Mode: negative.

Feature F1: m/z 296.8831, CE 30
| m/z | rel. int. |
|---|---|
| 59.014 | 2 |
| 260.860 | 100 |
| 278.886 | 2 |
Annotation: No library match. Ranked ion formulas (unconfirmed): C7H4BrCl2N2O2- (score 0.44, explains 75%). Losses from the precursor: 2 H2O to 260.860. The spectrum may be mixed. RT = 509 s

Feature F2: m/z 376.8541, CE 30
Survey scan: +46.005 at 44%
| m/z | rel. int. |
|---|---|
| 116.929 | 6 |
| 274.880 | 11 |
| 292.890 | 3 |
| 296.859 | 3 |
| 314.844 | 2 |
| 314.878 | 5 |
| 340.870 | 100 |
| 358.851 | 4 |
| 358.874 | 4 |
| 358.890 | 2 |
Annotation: Likely inorganic or metal-containing ion. A better scan would help confirm this. RT = 597 s

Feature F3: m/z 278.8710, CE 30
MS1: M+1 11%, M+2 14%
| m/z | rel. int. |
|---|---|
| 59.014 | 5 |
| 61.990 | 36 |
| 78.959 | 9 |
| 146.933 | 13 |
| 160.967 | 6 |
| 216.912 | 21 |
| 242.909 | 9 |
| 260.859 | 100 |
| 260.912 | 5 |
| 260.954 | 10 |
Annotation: Likely inorganic or metal-containing ion. RT = 505 s

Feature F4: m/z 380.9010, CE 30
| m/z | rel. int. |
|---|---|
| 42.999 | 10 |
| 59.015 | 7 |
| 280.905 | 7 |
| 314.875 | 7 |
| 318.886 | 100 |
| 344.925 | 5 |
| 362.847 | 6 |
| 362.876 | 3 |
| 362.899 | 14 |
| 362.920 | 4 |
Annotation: Likely inorganic or metal-containing ion. RT = 594 s

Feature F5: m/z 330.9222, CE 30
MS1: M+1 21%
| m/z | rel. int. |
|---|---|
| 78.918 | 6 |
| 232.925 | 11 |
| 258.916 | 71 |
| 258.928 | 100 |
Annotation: Likely inorganic or metal-containing ion. RT = 586 s

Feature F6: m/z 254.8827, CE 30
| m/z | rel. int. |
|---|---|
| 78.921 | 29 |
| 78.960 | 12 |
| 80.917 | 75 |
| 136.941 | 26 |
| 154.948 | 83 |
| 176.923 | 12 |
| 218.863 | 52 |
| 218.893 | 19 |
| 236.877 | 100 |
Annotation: Likely inorganic or metal-containing ion. The spectrum may be mixed. RT = 584 s

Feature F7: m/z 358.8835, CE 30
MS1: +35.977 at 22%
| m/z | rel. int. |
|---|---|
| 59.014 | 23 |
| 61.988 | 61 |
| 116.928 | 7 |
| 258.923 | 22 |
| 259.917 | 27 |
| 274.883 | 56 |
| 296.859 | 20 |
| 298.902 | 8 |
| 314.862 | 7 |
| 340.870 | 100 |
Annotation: Likely inorganic or metal-containing ion. RT = 593 s

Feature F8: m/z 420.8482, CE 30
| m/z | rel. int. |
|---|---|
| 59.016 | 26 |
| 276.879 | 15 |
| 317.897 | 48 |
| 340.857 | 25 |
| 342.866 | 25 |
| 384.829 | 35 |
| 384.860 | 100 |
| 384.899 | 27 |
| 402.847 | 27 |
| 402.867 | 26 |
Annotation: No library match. No confident formula. Losses from the precursor: 2 H2O to 384.829. RT = 595 s

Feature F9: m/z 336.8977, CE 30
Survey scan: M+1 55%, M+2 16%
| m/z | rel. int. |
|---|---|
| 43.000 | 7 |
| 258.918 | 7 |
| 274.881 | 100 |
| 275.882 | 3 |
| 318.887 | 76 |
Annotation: Likely inorganic or metal-containing ion. RT = 589 s

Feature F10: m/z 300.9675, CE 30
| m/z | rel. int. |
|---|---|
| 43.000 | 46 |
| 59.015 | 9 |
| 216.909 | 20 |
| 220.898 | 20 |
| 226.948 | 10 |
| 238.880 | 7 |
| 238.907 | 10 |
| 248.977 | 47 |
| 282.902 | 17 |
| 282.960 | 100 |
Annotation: Likely inorganic or metal-containing ion. RT = 591 s

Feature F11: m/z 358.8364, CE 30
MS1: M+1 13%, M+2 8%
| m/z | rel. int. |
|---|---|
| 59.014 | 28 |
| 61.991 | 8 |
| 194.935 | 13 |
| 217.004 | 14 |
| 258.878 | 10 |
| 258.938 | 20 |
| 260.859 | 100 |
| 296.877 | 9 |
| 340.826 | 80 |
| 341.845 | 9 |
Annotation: Likely inorganic or metal-containing ion. RT = 506 s

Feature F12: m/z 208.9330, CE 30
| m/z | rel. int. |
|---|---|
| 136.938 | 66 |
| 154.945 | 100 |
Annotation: Likely inorganic or metal-containing ion. A better scan would help confirm this. RT = 586 s

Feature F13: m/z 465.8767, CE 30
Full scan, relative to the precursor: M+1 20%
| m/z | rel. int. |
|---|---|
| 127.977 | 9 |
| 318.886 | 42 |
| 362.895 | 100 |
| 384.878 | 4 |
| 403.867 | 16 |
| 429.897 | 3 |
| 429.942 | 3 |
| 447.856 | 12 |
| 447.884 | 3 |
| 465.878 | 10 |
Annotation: Likely inorganic or metal-containing ion. RT = 609 s

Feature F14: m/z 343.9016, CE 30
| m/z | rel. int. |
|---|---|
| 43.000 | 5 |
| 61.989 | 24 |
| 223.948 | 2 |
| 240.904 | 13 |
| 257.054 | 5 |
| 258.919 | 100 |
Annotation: Likely inorganic or metal-containing ion. RT = 598 s

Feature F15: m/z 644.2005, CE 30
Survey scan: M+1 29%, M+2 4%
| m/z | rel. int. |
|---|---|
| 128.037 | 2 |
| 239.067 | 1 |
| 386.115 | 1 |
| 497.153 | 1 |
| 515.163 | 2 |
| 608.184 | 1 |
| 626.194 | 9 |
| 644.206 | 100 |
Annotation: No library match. No confident formula. Losses from the precursor: H2O to 626.194, C5H7NO3 to 515.163. RT = 484 s

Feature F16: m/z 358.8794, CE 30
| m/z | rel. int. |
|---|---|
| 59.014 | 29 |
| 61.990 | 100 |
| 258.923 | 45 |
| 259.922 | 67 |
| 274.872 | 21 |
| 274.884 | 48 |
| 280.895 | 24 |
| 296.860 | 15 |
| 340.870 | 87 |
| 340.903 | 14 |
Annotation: Likely inorganic or metal-containing ion. RT = 596 s

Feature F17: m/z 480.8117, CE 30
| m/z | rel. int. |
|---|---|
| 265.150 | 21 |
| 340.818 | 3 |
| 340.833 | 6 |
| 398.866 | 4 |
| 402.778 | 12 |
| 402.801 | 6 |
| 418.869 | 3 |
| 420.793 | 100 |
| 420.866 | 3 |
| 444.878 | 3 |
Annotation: Likely inorganic or metal-containing ion. RT = 494 s

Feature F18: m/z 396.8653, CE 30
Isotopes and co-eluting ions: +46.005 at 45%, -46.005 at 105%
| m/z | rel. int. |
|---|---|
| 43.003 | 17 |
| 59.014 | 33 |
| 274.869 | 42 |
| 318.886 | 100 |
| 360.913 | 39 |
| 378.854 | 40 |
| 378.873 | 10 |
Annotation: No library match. No confident formula. Losses from the precursor: H2O to 378.854. Fragments with one fitting formula: 59.014 C2H3O2-. RT = 498 s

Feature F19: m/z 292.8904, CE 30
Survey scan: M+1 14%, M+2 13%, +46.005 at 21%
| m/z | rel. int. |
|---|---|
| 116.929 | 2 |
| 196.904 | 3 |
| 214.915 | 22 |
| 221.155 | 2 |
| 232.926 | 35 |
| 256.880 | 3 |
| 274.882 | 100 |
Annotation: Likely inorganic or metal-containing ion. RT = 583 s

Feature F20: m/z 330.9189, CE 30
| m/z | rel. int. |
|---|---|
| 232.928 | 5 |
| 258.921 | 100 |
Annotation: Likely metal adduct ion. RT = 596 s

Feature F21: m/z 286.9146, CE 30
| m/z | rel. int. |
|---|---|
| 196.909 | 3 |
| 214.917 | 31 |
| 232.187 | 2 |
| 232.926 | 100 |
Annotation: Likely inorganic or metal-containing ion. RT = 586 s

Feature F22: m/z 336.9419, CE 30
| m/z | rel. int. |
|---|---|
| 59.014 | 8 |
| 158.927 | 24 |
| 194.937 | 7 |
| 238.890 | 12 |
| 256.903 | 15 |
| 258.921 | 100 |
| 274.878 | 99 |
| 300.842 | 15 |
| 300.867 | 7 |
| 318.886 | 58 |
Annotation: Likely inorganic or metal-containing ion. The spectrum may be mixed. RT = 556 s

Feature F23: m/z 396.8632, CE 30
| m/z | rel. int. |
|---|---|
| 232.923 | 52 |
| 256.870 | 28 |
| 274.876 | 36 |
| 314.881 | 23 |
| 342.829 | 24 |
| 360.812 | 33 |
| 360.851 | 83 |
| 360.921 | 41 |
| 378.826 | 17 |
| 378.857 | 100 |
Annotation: Likely inorganic or metal-containing ion. A better scan would help confirm this. RT = 584 s

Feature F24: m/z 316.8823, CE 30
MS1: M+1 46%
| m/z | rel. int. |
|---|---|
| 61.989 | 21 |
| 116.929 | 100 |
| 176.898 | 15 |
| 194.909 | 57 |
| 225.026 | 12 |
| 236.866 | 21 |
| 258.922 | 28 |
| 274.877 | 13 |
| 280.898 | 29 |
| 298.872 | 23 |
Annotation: Likely inorganic or metal-containing ion. RT = 599 s

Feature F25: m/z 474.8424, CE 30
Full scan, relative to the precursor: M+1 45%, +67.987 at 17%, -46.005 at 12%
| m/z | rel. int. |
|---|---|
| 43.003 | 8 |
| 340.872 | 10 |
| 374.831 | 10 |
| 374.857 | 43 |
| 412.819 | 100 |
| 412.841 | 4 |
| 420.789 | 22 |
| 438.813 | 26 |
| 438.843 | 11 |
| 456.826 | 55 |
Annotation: Likely inorganic or metal-containing ion. RT = 586 s

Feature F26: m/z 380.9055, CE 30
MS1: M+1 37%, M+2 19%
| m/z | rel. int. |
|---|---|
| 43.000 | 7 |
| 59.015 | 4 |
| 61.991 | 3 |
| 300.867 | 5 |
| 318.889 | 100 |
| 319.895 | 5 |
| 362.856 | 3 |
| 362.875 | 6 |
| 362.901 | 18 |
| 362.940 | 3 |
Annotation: Likely inorganic or metal-containing ion. RT = 599 s

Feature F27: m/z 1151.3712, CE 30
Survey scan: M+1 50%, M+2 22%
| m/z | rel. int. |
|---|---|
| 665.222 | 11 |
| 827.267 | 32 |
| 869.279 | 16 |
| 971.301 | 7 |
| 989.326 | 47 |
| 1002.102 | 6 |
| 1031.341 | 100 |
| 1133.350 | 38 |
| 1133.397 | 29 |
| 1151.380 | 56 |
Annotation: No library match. No confident formula. Losses from the precursor: C6H10O5 to 989.326, C12H20O10 to 827.267. RT = 500 s

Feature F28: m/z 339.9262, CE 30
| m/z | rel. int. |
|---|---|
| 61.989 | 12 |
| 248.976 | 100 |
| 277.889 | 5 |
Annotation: Likely inorganic or metal-containing ion. A better scan would help confirm this. The spectrum may be mixed. RT = 586 s

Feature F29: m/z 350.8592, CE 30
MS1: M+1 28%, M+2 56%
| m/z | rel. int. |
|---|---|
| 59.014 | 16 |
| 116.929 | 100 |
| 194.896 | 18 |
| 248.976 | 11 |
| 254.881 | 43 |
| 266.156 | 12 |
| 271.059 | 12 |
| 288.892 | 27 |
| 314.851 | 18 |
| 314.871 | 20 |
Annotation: Likely inorganic or metal-containing ion. A better scan would help confirm this. RT = 515 s

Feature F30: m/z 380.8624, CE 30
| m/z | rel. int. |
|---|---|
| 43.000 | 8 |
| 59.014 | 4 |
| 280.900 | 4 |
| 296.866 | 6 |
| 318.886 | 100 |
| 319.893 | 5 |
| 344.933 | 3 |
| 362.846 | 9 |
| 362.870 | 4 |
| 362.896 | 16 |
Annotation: Likely inorganic or metal-containing ion. The spectrum may be mixed. RT = 593 s

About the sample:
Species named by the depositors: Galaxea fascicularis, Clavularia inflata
MS platform: ABI Sciex 6600 TripleTOF
Study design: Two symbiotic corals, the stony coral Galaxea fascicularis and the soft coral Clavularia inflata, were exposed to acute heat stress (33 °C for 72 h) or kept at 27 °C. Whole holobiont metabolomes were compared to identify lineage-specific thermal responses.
Time: 72 h
Treatment: heat stress (33 °C)
Material: whole coral holobiont
Method: HILIC, negative mode
Data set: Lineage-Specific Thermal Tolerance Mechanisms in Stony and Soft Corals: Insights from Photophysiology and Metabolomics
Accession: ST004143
